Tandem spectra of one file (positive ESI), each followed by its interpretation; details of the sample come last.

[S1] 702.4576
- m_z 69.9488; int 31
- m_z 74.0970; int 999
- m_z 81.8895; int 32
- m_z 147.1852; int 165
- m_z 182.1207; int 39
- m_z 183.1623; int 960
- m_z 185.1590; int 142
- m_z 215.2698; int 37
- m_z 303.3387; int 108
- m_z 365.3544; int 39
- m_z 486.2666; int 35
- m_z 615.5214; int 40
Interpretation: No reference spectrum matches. Candidate ion formulas, none certain: C40H64NO9+ 0.33. By mass alone: 74.0970 C4H12N+. Eluted at 0.7 min.

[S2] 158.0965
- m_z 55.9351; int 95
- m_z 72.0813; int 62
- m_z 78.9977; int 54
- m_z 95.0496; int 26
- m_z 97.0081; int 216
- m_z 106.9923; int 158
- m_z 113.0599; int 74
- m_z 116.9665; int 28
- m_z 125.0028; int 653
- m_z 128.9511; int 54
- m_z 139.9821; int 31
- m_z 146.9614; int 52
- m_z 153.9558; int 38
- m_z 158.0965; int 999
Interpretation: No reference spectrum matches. Formula: undetermined. Eluted at 0.7 min.

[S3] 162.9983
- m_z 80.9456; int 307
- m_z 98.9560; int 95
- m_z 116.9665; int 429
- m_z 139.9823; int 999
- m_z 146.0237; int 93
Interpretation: Reads as inorganic or metal-containing ion. Confidence 0.80. Eluted at 0.7 min.

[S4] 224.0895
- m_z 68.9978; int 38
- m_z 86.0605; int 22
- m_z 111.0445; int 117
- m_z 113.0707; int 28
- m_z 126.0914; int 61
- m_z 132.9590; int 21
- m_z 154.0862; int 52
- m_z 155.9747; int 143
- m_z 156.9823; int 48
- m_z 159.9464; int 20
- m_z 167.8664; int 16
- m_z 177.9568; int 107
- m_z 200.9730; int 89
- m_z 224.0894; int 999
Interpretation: Composition C9H15NNaO4+; not identified further. This ion alone may not settle the call. Eluted at 0.8 min.

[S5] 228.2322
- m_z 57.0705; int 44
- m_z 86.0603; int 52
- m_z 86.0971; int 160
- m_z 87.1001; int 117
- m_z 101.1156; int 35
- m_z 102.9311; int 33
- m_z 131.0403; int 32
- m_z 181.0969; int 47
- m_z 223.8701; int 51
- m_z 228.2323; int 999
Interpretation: Ion formula probably C14H30NO+. This scan alone may not settle the call. Eluted at 0.8 min.

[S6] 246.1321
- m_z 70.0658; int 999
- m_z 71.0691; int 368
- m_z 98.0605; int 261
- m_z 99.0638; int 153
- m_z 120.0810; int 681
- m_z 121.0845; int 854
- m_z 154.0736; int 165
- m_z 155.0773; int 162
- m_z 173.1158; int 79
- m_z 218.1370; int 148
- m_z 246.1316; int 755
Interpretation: Composition C14H17N2O2+; not identified further. What was isolated is the M+1 isotope of that ion. Confidence 0.95. Eluted at 0.8 min.

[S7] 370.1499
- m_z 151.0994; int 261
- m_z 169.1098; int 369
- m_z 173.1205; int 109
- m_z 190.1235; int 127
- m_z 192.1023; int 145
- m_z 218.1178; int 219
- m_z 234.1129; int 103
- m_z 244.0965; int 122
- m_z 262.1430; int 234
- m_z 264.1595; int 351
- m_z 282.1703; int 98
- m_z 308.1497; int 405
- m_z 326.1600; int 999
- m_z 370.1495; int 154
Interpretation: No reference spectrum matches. Candidate ion formulas, none certain: C17H24NO8+ 0.88. Under C17H24NO8+: fragments: 326.1600 C16H24NO6+, 308.1497 C16H22NO5+, 282.1703 C15H24NO4+, 264.1595 C15H22NO3+, 244.0965 C14H14NO3+, 234.1129 C13H16NO3+, 218.1178 C13H16NO2+, 192.1023 C11H14NO2+, 190.1235 C12H16NO+. Mass differences fit CO2 to 326.1600. Eluted at 0.9 min.

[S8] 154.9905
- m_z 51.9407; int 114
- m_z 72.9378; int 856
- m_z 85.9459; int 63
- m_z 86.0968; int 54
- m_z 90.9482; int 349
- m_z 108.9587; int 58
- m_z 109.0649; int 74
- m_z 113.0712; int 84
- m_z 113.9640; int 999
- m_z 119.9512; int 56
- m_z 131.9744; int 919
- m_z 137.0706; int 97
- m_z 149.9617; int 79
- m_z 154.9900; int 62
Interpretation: Reads as inorganic or metal-containing ion. Confidence 0.80. Eluted at 0.9 min.

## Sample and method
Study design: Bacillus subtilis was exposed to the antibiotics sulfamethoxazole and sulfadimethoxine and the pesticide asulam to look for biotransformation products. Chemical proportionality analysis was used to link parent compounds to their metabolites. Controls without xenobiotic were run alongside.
Run type: pooled QC
Title: ChemProp2-Xenobiotic Metabolism
